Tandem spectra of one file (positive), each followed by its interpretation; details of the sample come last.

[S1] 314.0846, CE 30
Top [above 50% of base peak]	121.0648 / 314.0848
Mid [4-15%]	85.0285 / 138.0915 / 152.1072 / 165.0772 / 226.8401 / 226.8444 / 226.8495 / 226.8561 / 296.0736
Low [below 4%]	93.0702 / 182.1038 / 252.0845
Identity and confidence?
Candidate ion formulas, none certain: C11H17NNaO8+, score 0.65; C17H16NO3S+, score 0.29. If right, neutral C11H17NO8, [M+Na]+. Under C11H17NNaO8+: main product ions: 296.0736 C11H15NNaO7+, 121.0648 C8H9O+. Losses from the precursor: H2O to 296.0736.

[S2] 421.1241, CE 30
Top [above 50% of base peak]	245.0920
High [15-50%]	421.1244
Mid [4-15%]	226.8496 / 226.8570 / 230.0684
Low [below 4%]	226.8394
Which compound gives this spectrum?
Best ion formula, uncertain: C19H21N2O9+. Estimated probability 0.66.

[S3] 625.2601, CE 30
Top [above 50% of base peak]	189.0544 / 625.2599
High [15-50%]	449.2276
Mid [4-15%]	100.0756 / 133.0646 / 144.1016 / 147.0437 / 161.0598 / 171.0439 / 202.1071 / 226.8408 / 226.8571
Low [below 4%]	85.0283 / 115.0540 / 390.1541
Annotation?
Candidate ion formulas, none certain: C29H41N2O13+, score 0.43. Losses from the precursor: C6H8O6 to 449.2276. Fragments with one fitting formula: 144.1016 C7H14NO2+, 100.0756 C5H10NO+.

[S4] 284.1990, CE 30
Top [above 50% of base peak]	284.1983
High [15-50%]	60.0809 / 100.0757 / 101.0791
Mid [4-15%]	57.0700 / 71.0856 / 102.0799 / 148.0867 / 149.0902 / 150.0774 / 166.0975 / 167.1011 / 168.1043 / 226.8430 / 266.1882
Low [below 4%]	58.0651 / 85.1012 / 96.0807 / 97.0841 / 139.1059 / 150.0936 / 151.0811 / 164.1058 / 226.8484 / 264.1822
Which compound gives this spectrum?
Best ion formula, uncertain: C13H24N5O2+. The selected precursor is its M+2 isotope peak. Estimated probability 0.63.

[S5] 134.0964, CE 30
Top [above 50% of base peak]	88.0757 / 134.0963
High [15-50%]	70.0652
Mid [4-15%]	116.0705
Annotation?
Best ion formula, uncertain: C9H12N+. Possibly formed in the source.

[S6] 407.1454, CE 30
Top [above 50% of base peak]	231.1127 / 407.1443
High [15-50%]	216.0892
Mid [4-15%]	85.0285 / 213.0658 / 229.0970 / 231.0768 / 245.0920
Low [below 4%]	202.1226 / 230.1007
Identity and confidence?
Candidate ion formulas, none certain: C19H23N2O8+, score 0.23. Losses from the precursor: C6H8O6 to 231.1127. Fragments with one fitting formula: 85.0285 C4H5O2+.

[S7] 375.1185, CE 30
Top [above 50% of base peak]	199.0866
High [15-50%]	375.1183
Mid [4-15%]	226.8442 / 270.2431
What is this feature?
Best ion formula, uncertain: C18H19N2O7+. Estimated probability 0.74.

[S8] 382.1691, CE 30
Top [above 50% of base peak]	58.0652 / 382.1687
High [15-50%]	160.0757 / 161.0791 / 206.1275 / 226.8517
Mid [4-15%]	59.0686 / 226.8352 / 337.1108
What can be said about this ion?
Losses from the precursor: C2H7N to 337.1108. Fragments with one fitting formula: 58.0652 C3H8N+.

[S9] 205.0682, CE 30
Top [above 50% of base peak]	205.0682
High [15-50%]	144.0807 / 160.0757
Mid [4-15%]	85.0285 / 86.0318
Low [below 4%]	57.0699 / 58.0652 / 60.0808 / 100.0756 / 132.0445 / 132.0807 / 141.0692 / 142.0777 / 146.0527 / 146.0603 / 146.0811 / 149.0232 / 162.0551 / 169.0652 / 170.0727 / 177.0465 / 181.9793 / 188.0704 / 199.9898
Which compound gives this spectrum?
Best ion formula, uncertain: C6H14NaO6+. This spectrum alone may not be enough to confirm it.

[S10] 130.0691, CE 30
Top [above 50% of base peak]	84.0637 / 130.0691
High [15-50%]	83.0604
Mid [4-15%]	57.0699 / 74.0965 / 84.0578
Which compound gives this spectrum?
Ion formula C5H9N2O2+; adduct and structure open. The selected precursor is its M+1 isotope peak.

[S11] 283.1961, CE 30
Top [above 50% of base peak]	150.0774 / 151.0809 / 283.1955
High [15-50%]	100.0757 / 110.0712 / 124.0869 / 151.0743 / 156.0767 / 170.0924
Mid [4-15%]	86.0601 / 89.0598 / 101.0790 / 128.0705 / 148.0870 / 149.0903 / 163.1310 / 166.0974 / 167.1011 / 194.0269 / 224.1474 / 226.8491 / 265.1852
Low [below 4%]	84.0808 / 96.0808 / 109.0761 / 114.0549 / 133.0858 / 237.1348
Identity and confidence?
Best ion formula, uncertain: C13H24N5O2+. The selected precursor is its M+1 isotope peak. Estimated probability 0.87.

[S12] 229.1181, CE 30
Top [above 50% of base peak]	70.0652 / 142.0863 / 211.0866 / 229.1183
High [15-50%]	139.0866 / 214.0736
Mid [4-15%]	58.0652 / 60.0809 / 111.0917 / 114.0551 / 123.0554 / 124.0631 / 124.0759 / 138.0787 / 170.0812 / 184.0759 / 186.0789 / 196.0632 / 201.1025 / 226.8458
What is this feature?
Fragments: 142.0863 C7H12NO2+, 139.0866 C7H11N2O+, 70.0652 C4H8N+. Best ion formula, uncertain: C10H17N2O4+. Estimated probability 0.59.

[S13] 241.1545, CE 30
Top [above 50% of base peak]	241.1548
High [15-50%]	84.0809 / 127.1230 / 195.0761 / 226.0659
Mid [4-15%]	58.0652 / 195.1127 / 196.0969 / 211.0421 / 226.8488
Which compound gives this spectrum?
Best ion formula, uncertain: C12H21N2O3+. This scan alone may not settle the call. Estimated probability 0.78.

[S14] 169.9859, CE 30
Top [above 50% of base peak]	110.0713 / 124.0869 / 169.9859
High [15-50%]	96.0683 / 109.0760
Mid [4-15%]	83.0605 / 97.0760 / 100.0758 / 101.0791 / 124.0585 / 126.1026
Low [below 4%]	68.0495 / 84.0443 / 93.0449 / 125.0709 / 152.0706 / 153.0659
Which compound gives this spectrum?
Unknown.

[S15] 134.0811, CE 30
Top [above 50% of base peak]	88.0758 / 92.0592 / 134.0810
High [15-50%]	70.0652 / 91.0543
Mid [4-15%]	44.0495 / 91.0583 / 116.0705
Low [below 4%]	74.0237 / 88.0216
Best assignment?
Losses from the precursor: CH2O2 to 88.0758, CH2O2 + H2O to 70.0652. Fragments with one fitting formula: 116.0705 C5H10NO2+, 88.0758 C4H10NO+, 70.0652 C4H8N+, 44.0495 C2H6N+.

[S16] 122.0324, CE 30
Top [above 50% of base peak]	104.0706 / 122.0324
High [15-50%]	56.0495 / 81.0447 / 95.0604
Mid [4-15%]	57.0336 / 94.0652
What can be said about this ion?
Fragments with one fitting formula: 57.0336 C3H5O+.

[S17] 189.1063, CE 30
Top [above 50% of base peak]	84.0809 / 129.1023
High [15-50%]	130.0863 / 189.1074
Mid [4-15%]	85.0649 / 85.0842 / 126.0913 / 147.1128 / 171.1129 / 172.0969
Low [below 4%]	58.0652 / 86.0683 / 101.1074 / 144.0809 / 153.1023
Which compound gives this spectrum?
Best ion formula, uncertain: C7H14N3O3+. The selected precursor is its M+1 isotope peak. Estimated probability 0.90.

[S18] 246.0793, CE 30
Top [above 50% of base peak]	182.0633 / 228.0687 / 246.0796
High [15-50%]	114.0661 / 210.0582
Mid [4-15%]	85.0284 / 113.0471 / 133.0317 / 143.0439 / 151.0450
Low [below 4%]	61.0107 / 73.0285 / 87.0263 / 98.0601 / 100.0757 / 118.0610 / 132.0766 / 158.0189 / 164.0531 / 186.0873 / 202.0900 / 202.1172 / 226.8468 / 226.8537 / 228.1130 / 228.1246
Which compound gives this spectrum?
Assigned ions: 228.0687 C10H14NO3S+, 210.0582 C10H12NO2S+, 182.0633 C9H12NOS+, 133.0317 C5H9O2S+, 85.0284 C4H5O2+. Likely formula C10H15NO4S ([M+H]+, ion C10H16NO4S+). Estimated probability 0.81.
Structure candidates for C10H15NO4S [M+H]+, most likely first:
  O=C(O)CCCCC1SCC2NC(=O)OC21 (0.17)
  O=C(O)CCCCC(=O)NC1CCSC1=O (in silico) (0.05)
  not listed (0.78)

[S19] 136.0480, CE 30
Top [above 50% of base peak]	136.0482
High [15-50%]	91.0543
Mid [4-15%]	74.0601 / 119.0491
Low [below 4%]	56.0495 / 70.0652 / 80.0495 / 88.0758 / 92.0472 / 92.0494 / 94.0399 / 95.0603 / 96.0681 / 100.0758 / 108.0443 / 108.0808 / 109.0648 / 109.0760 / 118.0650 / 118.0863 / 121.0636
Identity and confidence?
No confident match or formula.
